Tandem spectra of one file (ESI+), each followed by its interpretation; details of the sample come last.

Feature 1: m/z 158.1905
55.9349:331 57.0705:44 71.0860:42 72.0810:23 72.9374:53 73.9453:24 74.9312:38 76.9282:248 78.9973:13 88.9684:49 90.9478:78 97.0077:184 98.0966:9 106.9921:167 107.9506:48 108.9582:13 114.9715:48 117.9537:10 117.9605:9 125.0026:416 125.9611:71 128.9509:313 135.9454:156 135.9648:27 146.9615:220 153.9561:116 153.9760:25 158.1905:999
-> Not annotated. Eluted at 1.4 min.

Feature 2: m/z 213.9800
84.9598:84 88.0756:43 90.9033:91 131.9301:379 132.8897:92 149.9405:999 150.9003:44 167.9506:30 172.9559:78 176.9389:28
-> Likely inorganic or metal-containing ion. Eluted at 1.1 min.

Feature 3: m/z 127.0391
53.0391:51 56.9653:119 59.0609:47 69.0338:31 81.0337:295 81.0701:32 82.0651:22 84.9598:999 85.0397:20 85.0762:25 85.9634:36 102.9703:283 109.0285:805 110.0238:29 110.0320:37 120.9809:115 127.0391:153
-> Ion formula C6H7O3+; adduct and structure open. This scan alone may not settle the call. Eluted at 1.5 min.

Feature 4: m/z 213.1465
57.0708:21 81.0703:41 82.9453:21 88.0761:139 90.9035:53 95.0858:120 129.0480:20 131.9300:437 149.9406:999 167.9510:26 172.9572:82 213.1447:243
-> Likely inorganic or metal-containing ion. Eluted at 1.6 min.

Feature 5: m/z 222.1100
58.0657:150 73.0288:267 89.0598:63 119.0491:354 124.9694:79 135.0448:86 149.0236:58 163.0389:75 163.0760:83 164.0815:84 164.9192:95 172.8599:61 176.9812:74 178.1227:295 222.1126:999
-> C12H16NO3+; most likely C12H15NO3 as [M+H]+. No structure assigned. Eluted at 1.5 min.
Annotated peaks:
- 222.1126 = precursor
- 178.1227 = C11H16NO+ loss of CO2
- 163.0760 = C10H11O2+ loss of C2H5NO
- 163.0389 = C9H7O3+ loss of C3H9N
- 149.0236 = C8H5O3+ loss of C4H11N
- 135.0448 = C8H7O2+ loss of C4H9NO
- 119.0491 = C8H7O+ loss of C4H9NO2
- 73.0288 = C3H5O2+ loss of C9H11NO
- 58.0657 = C3H8N+ loss of C9H8O3

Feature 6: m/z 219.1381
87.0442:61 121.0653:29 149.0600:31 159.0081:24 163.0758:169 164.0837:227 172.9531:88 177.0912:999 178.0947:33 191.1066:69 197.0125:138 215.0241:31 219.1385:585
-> Ion formula probably C14H19O2+. Eluted at 1.3 min.
Annotated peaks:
- 219.1385 = precursor
- 191.1066 = C12H15O2+ loss of C2H4
- 177.0912 = C11H13O2+ loss of C3H6
- 164.0837 = C10H12O2+•
- 163.0758 = C10H11O2+ loss of C4H8
- 87.0442 = C4H7O2+ loss of C10H12
Possible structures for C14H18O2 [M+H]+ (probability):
- 2,2,7,7-tetramethyl-3,6-dihydrofuro[3,2-g][1]benzofuran, CC1(C)Cc2ccc3c(c2O1)OC(C)(C)C3, p=0.22
- 2,2-dimethyl-7-(2-methylprop-2-enoxy)-3H-1-benzofuran, C=C(C)COc1cccc2c1OC(C)(C)C2, p=0.07
- none of these, p=0.71

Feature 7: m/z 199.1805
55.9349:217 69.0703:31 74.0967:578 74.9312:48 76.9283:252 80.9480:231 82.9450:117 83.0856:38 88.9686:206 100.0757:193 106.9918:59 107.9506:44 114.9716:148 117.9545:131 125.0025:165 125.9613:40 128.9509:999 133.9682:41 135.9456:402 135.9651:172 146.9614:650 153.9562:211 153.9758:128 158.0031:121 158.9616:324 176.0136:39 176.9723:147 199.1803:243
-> Ion formula probably C11H23N2O+. Some main peaks are unassigned, so the spectrum may be mixed. Eluted at 1.7 min.

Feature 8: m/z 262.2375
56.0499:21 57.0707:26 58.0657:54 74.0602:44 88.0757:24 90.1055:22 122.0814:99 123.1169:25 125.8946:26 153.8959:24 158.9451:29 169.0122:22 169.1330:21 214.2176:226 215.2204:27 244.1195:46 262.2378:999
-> [M+H]+ of C14H31NO3; a weak lead is N,N-bis(2-hydroxyethyl)decan-1-amine oxide, CCCCCCCCCC[N+]([O-])(CCO)CCO or something close to it. Eluted at 1.6 min.
Annotated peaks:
- 262.2378 = precursor
- 214.2176 = C13H28NO+ loss of CH4O2
- 123.1169 = C9H15+ loss of C5H17NO3
- 122.0814 = C4H12NO3+ loss of C10H20
- 88.0757 = C4H10NO+ loss of C10H22O2
- 74.0602 = C3H8NO+ loss of C11H24O2
- 58.0657 = C3H8N+
- 57.0707 = C4H9+
- 56.0499 = C3H6N+
Possible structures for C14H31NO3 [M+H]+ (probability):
- N,N-bis(2-hydroxyethyl)decan-1-amine oxide, CCCCCCCCCC[N+]([O-])(CCO)CCO, p=0.60
- none of these, p=0.40

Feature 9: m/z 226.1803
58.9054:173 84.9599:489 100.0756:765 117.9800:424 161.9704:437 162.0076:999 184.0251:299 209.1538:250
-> Ion formula probably C13H24NO2+. Eluted at 1.6 min.

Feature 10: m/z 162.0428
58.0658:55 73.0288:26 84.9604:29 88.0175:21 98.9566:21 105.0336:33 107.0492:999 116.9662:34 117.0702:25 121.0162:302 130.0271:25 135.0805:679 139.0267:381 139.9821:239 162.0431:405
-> Ion formula probably C6H9KN3+. This ion alone may not settle the call. Eluted at 1.7 min.

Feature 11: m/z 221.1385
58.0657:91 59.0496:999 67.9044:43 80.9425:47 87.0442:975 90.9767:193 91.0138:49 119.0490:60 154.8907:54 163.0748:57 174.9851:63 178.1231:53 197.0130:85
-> Ion formula probably C10H21O5+. This ion alone may not settle the call. Eluted at 1.2 min.
Annotated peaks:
- 119.0490 = C8H7O+ loss of C2H14O4
- 87.0442 = C4H7O2+ loss of C6H14O3
- 59.0496 = C3H7O+ loss of C7H14O4

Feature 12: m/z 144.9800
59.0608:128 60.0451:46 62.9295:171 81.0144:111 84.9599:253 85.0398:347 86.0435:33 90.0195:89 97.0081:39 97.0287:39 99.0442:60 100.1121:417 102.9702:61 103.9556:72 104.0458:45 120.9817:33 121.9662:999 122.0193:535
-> Precursor loses C2H4O2 to 84.9599. Eluted at 1.7 min.

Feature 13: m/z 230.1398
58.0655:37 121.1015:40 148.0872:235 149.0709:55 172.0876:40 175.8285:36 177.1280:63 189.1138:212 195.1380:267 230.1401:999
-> Ion formula C12H16N5+; adduct and structure open. This scan alone may not settle the call. Eluted at 1.6 min.
Annotated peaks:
- 230.1401 = precursor
- 189.1138 = C10H13N4+ loss of C2H3N
- 172.0876 = C10H10N3+ loss of C2H6N2
- 148.0872 = C8H10N3+ loss of C4H6N2
- 121.1015 = C9H13+ loss of C3H3N5
- 58.0655 = C3H8N+ loss of C9H8N4

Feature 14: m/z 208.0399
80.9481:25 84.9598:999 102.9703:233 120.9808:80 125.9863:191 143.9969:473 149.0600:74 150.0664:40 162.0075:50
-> Likely calcium adduct ion: CaC7H10N3O2+. Eluted at 1.3 min.

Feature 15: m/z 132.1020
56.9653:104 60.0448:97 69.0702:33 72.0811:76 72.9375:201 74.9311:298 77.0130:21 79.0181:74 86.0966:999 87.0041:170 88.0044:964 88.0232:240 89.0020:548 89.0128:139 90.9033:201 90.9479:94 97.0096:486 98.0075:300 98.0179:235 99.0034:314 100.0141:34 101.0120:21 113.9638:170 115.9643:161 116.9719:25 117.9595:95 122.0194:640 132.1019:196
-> C6H14NO2+; most likely C6H13NO2 as [M+H]+. No structure assigned. Some main peaks are unassigned, so the spectrum may be mixed. Eluted at 1.5 min.

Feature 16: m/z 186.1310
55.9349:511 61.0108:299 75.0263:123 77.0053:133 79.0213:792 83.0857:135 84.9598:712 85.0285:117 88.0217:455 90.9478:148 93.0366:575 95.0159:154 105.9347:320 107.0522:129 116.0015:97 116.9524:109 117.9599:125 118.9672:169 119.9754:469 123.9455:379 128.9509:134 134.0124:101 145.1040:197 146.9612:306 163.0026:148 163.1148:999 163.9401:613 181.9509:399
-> Ion formula probably C10H20NS+. Some main peaks are unassigned, so the spectrum may be mixed. Eluted at 1.6 min.

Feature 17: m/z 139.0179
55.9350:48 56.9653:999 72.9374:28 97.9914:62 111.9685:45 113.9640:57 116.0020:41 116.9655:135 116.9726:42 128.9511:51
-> Likely inorganic or metal-containing ion. Eluted at 1.1 min.

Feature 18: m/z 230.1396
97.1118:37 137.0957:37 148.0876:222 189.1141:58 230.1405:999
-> Ion formula probably C12H16N5+. Eluted at 1.2 min.
Annotated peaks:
- 230.1405 = precursor
- 189.1141 = C10H13N4+ loss of C2H3N
- 148.0876 = C8H10N3+ loss of C4H6N2
- 137.0957 = C7H11N3+•

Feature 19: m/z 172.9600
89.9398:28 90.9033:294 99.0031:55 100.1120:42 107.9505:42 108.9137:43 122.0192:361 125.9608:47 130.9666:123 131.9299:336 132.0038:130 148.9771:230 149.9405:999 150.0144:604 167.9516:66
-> Likely inorganic or metal-containing ion. Eluted at 1.2 min.

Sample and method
Instrument: Q Exactive
Method: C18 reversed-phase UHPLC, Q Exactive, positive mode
Run type: blank
Project: EMP 500 Metabolomics
Keywords: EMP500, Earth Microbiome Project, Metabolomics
